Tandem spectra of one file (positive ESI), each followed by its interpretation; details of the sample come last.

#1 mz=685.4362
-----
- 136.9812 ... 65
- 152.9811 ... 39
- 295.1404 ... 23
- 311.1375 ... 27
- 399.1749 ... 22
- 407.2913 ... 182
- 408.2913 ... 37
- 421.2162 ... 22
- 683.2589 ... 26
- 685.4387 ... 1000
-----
Tentative composition C42H63NaO4P+. Another ion of the same compound would help confirm this. Retention time: 9.9 min.

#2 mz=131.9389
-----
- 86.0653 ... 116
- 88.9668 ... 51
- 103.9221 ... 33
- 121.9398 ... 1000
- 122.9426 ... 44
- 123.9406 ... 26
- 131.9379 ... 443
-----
Reads as inorganic or metal-containing ion. Retention time: 9.5 min.

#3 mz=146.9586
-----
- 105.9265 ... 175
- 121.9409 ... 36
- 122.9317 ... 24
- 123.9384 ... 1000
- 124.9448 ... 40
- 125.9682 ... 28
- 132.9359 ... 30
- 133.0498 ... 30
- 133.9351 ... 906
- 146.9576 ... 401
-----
Reads as inorganic or metal-containing ion. Retention time: 8.5 min.

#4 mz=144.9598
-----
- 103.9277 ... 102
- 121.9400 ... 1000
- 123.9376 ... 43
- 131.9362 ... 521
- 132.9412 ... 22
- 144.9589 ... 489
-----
Reads as inorganic or metal-containing ion. Retention time: 8.3 min.

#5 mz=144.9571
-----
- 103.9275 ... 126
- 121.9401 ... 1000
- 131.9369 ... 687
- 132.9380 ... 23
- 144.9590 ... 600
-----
Reads as inorganic or metal-containing ion. Retention time: 10.1 min.

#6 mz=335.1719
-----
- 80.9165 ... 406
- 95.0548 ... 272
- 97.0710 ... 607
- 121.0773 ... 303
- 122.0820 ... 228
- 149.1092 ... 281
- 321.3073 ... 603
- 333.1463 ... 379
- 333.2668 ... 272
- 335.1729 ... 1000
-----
Unassigned. Retention time: 9.0 min.

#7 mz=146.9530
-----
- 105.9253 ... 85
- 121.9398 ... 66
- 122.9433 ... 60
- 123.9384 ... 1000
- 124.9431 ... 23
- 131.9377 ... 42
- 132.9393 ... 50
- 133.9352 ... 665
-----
Reads as inorganic or metal-containing ion. Retention time: 10.4 min.

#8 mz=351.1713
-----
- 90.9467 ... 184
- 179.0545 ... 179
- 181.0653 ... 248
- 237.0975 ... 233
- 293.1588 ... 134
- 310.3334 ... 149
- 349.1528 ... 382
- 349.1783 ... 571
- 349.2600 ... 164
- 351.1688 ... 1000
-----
Tentative composition C21H23N2O3+. A better scan would help confirm this. Retention time: 9.1 min.

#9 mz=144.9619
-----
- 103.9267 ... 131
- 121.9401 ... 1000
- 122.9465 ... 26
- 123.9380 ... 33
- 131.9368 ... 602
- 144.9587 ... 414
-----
Reads as inorganic or metal-containing ion. Retention time: 9.8 min.

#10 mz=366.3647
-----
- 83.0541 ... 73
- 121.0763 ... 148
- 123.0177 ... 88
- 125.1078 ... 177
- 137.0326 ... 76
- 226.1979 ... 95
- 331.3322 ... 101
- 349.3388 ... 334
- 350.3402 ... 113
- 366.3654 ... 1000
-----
Unassigned. Retention time: 8.8 min.

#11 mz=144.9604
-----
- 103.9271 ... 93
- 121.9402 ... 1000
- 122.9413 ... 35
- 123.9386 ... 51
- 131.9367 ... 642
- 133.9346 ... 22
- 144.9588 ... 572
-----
Reads as inorganic or metal-containing ion. Retention time: 8.7 min.

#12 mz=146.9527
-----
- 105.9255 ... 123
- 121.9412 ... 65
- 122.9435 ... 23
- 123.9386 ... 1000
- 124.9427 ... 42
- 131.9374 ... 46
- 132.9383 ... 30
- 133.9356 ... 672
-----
Reads as inorganic or metal-containing ion. Retention time: 10.1 min.

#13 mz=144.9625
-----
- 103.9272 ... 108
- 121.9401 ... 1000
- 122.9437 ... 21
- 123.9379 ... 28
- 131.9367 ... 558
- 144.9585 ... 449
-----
Reads as inorganic or metal-containing ion. Retention time: 10.3 min.

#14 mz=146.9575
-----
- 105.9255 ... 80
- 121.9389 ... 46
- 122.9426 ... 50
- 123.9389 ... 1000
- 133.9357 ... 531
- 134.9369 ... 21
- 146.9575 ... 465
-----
Reads as inorganic or metal-containing ion. Retention time: 10.1 min.

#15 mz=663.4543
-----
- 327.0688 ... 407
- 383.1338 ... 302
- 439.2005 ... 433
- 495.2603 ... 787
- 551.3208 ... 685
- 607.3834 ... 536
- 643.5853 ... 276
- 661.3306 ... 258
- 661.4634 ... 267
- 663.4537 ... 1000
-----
Ion formula C42H64O4P+; adduct and structure open. A better scan would help confirm this. Some main peaks are unassigned, so the spectrum may be mixed. Retention time: 10.0 min.

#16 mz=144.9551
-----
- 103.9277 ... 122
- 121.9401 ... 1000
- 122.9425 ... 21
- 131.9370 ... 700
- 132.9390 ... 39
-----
Reads as inorganic or metal-containing ion. Retention time: 9.4 min.

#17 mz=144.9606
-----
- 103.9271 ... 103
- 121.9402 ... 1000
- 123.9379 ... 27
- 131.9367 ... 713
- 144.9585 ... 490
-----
Reads as inorganic or metal-containing ion. Retention time: 10.5 min.

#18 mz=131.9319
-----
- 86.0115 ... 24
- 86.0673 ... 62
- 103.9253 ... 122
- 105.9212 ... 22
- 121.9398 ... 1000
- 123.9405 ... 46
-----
Reads as inorganic or metal-containing ion. Retention time: 10.3 min.

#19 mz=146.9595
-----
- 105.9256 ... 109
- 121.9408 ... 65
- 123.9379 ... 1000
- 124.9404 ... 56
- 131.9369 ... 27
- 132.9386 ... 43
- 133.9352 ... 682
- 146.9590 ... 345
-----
Reads as inorganic or metal-containing ion. Retention time: 9.0 min.

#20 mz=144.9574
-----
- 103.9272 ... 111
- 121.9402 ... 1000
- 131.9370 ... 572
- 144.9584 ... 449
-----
Reads as inorganic or metal-containing ion. Retention time: 9.8 min.

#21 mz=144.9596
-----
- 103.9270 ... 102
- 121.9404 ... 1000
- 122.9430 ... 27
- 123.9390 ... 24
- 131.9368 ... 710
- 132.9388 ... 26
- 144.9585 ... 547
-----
Reads as inorganic or metal-containing ion. Retention time: 9.6 min.

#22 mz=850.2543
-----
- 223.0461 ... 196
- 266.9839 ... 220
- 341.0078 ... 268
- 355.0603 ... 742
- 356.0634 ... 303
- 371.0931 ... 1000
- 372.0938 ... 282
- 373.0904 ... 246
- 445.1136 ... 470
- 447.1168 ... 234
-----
Tentative composition C42H44NO18+. Another ion of the same compound would help confirm this. Retention time: 9.3 min.
Peak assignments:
- m/z 445.1136 C22H21O10+
- m/z 373.0904 C19H17O8+
- m/z 371.0931 C23H15O5+
- m/z 266.9839 C3H7O14+
- m/z 223.0461 C7H11O8+

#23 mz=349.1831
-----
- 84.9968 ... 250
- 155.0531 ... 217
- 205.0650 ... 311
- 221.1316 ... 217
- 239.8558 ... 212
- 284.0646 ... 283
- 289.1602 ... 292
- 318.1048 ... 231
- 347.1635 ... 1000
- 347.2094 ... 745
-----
Precursor loses C2H4O2 to 289.1602. Retention time: 9.7 min.

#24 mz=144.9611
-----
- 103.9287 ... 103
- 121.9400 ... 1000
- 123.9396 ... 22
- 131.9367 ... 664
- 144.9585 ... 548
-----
Reads as inorganic or metal-containing ion. Retention time: 9.1 min.

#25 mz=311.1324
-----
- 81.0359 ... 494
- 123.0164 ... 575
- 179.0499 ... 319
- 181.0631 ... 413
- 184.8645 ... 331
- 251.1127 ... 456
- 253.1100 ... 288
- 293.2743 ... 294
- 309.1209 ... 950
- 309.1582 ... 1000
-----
No annotation. Retention time: 8.8 min.

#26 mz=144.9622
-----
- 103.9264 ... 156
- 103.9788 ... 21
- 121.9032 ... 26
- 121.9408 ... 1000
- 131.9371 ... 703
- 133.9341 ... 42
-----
Reads as inorganic or metal-containing ion. Retention time: 8.3 min.

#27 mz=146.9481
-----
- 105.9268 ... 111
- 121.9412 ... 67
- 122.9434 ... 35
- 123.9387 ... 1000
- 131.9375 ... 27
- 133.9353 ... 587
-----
Reads as inorganic or metal-containing ion. Retention time: 10.1 min.

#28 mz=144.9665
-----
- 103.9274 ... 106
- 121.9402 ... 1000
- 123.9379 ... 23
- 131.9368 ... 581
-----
Reads as inorganic or metal-containing ion. Retention time: 9.8 min.

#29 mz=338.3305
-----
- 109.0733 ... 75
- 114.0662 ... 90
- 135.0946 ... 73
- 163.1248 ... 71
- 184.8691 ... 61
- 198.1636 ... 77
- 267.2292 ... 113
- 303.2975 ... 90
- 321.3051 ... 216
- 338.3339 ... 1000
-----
No annotation. Retention time: 8.1 min.

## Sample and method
Acquired on: maXis
Run type: blank
Data set: 20200205 FecalKit LCMS Evaluation
MassIVE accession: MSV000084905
